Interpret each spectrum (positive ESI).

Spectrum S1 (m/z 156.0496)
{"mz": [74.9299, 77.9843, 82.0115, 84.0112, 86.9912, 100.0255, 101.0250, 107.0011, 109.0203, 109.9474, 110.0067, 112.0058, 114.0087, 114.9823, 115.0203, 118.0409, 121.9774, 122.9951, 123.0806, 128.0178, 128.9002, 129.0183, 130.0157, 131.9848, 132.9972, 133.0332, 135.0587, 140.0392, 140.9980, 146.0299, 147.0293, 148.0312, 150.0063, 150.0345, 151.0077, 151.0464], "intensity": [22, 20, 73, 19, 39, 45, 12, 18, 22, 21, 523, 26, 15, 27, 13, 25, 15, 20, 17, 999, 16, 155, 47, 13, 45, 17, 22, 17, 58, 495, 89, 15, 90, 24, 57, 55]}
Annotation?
Losses from the precursor: C2H4 to 128.0178, C2H6O to 110.0067. Retention 35 s.

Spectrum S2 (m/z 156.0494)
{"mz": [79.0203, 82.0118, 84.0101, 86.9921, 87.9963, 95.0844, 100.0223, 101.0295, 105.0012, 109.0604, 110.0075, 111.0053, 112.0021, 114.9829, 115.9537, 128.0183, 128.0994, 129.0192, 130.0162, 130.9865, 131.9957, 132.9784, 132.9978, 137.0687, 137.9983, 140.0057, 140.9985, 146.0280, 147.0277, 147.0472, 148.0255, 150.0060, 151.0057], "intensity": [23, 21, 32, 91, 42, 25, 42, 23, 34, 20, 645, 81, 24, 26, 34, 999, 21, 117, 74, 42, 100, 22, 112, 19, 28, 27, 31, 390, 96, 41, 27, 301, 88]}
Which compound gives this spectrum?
Losses from the precursor: C2H4 to 128.0183, C2H6O to 110.0075. Retention 36 s.

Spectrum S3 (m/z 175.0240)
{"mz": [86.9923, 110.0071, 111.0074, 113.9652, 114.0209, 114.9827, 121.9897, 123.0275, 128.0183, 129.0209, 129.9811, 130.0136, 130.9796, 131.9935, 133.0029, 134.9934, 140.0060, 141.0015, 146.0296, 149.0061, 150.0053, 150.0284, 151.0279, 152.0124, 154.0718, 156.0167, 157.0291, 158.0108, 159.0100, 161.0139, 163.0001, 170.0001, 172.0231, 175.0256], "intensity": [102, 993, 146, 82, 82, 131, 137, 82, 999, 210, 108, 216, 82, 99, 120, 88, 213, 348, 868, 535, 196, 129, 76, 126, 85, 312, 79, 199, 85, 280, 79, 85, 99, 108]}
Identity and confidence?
Losses from the precursor: CH2O2 + H2O to 111.0074. Small ions: 111.0074 C5H3O3+. Retention 38 s.

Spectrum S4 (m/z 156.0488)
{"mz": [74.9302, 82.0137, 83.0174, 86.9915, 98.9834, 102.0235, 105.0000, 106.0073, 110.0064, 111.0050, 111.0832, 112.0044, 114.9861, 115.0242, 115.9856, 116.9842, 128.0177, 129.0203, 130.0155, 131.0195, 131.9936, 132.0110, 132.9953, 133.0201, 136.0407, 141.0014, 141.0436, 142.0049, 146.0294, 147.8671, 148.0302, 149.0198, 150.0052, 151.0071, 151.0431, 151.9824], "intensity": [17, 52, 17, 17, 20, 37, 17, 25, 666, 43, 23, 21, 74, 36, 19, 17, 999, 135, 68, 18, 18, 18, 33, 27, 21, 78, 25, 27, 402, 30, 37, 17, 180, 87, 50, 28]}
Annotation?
Losses from the precursor: C2H4 to 128.0177, C2H6O to 110.0064. Retention 38 s.

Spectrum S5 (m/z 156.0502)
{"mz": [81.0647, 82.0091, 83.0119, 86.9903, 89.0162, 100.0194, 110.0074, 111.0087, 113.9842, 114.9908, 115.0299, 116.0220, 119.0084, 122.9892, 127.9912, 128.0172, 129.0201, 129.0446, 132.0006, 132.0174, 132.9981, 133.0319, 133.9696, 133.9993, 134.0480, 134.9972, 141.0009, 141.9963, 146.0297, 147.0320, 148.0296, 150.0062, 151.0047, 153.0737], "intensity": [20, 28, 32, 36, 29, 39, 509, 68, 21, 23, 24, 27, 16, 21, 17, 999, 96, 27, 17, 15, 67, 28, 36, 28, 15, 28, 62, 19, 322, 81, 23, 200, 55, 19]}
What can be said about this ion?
Losses from the precursor: C2H4 to 128.0172, C2H6O to 110.0074. Retention 39 s.

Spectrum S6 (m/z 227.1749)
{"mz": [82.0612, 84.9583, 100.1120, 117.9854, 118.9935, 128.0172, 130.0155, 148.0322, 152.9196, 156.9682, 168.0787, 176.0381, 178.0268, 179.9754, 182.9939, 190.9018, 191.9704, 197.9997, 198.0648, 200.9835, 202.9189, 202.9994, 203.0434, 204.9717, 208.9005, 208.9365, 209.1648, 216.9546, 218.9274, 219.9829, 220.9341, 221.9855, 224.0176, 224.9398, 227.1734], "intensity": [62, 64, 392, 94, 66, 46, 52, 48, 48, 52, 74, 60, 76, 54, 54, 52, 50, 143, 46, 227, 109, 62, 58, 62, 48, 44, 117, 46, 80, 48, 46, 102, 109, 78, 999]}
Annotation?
Best ion formula, uncertain: C12H23N2O2+. Retention 39 s.

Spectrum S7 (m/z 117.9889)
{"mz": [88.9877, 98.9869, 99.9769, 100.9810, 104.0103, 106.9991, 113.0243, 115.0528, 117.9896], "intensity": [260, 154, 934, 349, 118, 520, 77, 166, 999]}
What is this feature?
Losses from the precursor: H2O to 99.9769. Retention 39 s.

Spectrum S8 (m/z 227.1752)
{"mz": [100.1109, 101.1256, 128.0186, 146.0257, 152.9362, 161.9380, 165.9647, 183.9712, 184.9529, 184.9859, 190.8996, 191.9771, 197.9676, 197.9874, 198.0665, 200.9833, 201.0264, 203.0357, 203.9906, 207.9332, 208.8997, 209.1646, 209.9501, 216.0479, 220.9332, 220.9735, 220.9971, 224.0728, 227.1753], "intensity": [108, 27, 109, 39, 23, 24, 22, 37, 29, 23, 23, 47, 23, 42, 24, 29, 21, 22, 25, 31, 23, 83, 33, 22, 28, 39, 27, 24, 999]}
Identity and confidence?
Losses from the precursor: H2O to 209.1646. Small ions: 100.1109 C6H14N+. Retention 41 s.

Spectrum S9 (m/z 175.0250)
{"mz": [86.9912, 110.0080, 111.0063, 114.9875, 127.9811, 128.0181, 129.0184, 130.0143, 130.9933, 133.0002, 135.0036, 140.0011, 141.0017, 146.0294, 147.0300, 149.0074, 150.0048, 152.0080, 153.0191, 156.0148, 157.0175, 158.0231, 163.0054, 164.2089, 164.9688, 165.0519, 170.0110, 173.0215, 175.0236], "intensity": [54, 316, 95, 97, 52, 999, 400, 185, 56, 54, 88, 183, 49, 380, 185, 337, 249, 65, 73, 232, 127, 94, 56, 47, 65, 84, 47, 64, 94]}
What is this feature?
Losses from the precursor: CH2O2 to 129.0184. Retention 42 s.

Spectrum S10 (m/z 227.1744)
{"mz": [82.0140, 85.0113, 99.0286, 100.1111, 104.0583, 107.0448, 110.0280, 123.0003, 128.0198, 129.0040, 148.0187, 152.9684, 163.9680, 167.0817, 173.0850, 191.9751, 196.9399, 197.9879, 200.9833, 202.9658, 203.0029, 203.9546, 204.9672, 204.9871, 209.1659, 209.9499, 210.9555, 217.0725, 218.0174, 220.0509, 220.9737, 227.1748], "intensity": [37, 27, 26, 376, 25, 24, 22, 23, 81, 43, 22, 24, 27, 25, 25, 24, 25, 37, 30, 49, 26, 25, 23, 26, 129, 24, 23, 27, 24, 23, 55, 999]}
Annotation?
Best ion formula, uncertain: C12H23N2O2+. Confidence 0.63. Retention 42 s.
Annotated peaks: 227.1748 = precursor; 100.1111 = C6H14N+

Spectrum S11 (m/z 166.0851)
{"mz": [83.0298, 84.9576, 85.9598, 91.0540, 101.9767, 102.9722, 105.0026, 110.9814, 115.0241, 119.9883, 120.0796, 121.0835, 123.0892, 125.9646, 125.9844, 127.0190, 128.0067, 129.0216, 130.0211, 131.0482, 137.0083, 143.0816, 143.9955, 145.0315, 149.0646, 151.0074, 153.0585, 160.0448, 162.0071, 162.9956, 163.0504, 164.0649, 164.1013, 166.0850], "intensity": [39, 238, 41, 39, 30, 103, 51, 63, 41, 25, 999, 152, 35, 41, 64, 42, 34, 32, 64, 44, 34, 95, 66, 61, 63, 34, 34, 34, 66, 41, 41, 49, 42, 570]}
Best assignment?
The ion is C9H12NO2+. This scan alone may not settle the call. Confidence 0.98. Retention 42 s.
Annotated peaks: 166.0850 = precursor; 131.0482 = C9H7O+ (H2O + NH3 lost); 120.0796 = C8H10N+ (CH2O2 lost)
Structure candidates for C9H8O2 [M+NH4]+, most likely first: Cinnamic acid, O=C(O)C=Cc1ccccc1 (0.23); other (0.77)

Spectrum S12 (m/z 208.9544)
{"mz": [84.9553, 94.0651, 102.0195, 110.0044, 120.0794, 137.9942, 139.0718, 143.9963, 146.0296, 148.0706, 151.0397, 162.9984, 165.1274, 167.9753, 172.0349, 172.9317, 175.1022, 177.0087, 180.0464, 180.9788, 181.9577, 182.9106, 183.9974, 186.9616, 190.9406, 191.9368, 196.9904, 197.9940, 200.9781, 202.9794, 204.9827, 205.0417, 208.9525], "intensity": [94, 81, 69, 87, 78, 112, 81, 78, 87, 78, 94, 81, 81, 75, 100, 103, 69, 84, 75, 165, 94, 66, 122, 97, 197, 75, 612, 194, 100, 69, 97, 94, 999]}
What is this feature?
Losses from the precursor: 2 H2O to 172.9317. Retention 42 s.

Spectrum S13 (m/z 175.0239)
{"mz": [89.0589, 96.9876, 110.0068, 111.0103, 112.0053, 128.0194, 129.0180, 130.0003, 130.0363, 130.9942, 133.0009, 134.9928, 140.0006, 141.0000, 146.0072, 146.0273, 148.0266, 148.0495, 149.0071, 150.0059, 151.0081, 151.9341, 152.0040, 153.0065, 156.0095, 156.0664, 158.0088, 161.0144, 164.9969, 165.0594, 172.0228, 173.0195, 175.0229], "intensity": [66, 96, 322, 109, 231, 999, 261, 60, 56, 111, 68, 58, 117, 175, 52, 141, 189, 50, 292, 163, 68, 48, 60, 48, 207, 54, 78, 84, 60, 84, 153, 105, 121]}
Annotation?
Losses from the precursor: CH2O2 to 129.0180. Small ions: 129.0180 C5H5O4+. Retention 43 s.

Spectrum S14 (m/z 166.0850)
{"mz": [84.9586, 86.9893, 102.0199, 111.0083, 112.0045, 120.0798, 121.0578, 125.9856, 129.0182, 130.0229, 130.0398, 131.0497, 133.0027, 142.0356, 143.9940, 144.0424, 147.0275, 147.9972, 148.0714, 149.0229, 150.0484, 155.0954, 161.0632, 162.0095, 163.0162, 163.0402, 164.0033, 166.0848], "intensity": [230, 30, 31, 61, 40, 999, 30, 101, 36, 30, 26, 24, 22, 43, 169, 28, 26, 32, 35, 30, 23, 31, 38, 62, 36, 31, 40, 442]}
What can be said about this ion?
The ion is C9H12NO2+. This scan alone may not settle the call. Confidence 0.90. Retention 44 s.
Annotated peaks: 166.0848 = precursor; 120.0798 = C8H10N+ (CH2O2 lost)
Structure candidates for C9H8O2 [M+NH4]+, most likely first: Cinnamic acid, O=C(O)C=Cc1ccccc1 (0.20); other (0.80)

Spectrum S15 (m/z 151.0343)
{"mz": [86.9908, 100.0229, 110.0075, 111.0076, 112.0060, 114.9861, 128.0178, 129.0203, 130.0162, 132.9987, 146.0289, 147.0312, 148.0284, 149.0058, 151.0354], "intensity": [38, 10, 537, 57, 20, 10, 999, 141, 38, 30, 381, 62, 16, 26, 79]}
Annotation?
Reads as magnesium adduct ion (MgC5H7N2O2+). Confidence 0.56. Retention 48 s.

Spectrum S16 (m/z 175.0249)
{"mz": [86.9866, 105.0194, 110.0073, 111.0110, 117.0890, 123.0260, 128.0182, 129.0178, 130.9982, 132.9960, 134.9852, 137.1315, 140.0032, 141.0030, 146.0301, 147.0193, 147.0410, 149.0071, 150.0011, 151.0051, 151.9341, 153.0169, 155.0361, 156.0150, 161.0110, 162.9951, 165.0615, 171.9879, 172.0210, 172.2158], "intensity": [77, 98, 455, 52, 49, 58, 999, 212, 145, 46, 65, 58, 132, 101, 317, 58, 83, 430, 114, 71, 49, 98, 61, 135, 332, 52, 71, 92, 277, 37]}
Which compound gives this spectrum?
Losses from the precursor: CH2O2 to 129.0178. Small ions: 129.0178 C5H5O4+. Retention 49 s.

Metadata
Study organism: Sediment community
Mass spectrometer: maXis
Extract: methanol
Method: maXis
Material: sediment extract
Data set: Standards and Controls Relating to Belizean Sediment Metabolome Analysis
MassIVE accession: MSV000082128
